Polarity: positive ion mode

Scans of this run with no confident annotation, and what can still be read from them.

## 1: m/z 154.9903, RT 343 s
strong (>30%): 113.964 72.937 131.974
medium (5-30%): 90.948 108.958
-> Likely inorganic or metal-containing ion. Confidence 0.80.

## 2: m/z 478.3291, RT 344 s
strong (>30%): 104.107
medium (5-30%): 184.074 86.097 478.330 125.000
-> Probably LPC O-16:2, C24H48NO6P, as [M+H]+. Confidence 0.80.
Peak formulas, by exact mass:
478.330: precursor
184.074: C5H15NO4P+
125.000: C2H6O4P+
104.107: C5H14NO+
86.097: C5H12N+

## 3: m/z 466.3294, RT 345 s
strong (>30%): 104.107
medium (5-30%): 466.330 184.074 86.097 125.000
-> A weak lead: LPC O-15:1, C23H48NO6P, [M+H]+. Confidence 0.67.
Peak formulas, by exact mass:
466.330: precursor
184.074: C5H15NO4P+
125.000: C2H6O4P+
104.107: C5H14NO+
86.097: C5H12N+

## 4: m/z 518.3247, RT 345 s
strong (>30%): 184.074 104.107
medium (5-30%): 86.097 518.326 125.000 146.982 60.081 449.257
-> Ion C26H49NO7P+, likely [M+H]+ of C26H48NO7P; structure open. Likely class: Glycerophospholipids. Confidence 0.89.
Peak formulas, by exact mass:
518.326: precursor
184.074: C5H15NO4P+
125.000: C2H6O4P+
104.107: C5H14NO+
86.097: C5H12N+
60.081: C3H10N+

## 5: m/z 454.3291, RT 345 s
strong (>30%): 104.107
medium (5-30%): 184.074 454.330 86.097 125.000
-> Probably LPC O-14:0, C22H48NO6P, as [M+H]+. Confidence 0.81.
Peak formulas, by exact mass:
454.330: precursor
184.074: C5H15NO4P+
125.000: C2H6O4P+
104.107: C5H14NO+
86.097: C5H12N+

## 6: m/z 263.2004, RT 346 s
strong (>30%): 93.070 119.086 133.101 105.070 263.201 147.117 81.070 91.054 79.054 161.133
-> A weak lead: FA 17:3;O, C17H28O3, [M+H-H2O]+. Confidence 0.69.
Peak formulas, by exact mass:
263.201: precursor
161.133: C12H17+
147.117: C11H15+
133.101: C10H13+
119.086: C9H11+
105.070: C8H9+
93.070: C7H9+
91.054: C7H7+
81.070: C6H9+
79.054: C6H7+

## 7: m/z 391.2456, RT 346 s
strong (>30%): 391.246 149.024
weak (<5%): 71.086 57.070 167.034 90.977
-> Best ion formula, uncertain: C21H36NaO5+. This ion alone may not settle the call. Confidence 0.68.
Peak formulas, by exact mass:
391.246: precursor
167.034: C8H7O4+
149.024: C8H5O3+
71.086: C5H11+
57.070: C4H9+

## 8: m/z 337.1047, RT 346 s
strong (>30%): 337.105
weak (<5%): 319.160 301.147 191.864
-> Best ion formula, uncertain: C18H18NaO5+. A better scan would help confirm this.

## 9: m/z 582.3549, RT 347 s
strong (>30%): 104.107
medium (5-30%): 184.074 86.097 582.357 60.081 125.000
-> A weak lead: LPC 23:6, C31H53NO7P, [M]+. Confidence 0.62.
Peak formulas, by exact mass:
582.357: precursor
184.074: C5H15NO4P+
125.000: C2H6O4P+
104.107: C5H14NO+
86.097: C5H12N+
60.081: C3H10N+

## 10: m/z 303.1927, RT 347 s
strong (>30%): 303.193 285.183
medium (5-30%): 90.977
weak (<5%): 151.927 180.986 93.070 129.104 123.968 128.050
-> Best ion formula, uncertain: C17H28NaO3+. Confidence 0.72.
Peak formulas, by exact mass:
303.193: precursor
285.183: C17H26NaO2+ (H2O lost)
93.070: C7H9+

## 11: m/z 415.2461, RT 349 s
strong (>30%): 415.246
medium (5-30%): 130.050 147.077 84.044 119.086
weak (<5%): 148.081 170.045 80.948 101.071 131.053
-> By mass alone: 147.077 C5H11N2O3+, 130.050 C5H8NO3+, 119.086 C9H11+, 101.071 C4H9N2O+, 84.044 C4H6NO+. Commonly read as 84.044 (glutamate or glutamine fragment), though other structures fit. No confident formula. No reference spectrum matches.

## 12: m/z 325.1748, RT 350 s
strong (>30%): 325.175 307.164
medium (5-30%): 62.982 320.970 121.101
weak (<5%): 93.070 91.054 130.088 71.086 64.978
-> Mass differences fit H2O to 307.164. By mass alone: 121.101 C9H13+, 93.070 C7H9+, 91.054 C7H7+, 71.086 C5H11+. No confident formula. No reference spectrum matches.

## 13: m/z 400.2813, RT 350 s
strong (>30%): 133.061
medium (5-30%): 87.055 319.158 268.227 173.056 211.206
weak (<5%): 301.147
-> Tentatively CCCCCCCCCCCCCC(=O)NCC(=O)NC(CC(N)=O)C(=O)O or a related isomer (C20H37N3O5, [M+H]+). Likely class: Carboxylic acids and derivatives. Confidence 0.68.
Ranked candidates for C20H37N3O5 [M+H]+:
CCCCCCCCCCCCCC(=O)NCC(=O)NC(CC(N)=O)C(=O)O (0.68)
not listed (0.32)
Peak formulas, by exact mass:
268.227: C16H30NO2+
211.206: C14H27O+
173.056: C6H9N2O4+
133.061: C4H9N2O3+
87.055: C3H7N2O+

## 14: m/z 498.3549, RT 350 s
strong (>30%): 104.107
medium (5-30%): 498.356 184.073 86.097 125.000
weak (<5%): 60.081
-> Ion C24H53NO7P+, likely [M+H]+ of C24H52NO7P; structure open. Likely class: Glycerophospholipids. Confidence 0.98.
Ranked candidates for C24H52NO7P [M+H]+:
1-O-(1-hydroxyhexadecyl)-glycero-3-phosphocholine, CCCCCCCCCCCCCCCC(O)OCC(O)COP(=O)([O-])OCC[N+](C)(C)C (0.30)
CCCCCCCCCCCCCCC(O)COCC(O)COP(=O)([O-])OCC[N+](C)(C)C (in silico) (0.03)
not listed (0.67)
Peak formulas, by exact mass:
498.356: precursor
184.073: C5H15NO4P+
125.000: C2H6O4P+
104.107: C5H14NO+
86.097: C5H12N+
60.081: C3H10N+

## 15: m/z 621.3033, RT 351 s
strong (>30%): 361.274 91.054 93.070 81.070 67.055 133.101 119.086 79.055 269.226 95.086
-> A weak lead: LPI 20:4, C29H49O12P, [M+H]+. Confidence 0.55.
Peak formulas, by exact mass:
361.274: C23H37O3+
269.226: C20H29+
133.101: C10H13+
119.086: C9H11+
95.086: C7H11+
93.070: C7H9+
91.054: C7H7+
81.070: C6H9+
79.055: C6H7+
67.055: C5H7+
